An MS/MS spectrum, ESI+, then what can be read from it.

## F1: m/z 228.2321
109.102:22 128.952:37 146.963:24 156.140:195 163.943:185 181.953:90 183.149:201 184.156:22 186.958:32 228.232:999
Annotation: Reads as inorganic or metal-containing ion. This scan alone may not settle the call. RT 2.9 min.

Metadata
Source: Homo sapiens
MS platform: Q Exactive
Preparation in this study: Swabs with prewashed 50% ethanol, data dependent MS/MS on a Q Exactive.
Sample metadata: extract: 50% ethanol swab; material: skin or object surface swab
Data set: MS Group 4 Person 4.1 through 4.4
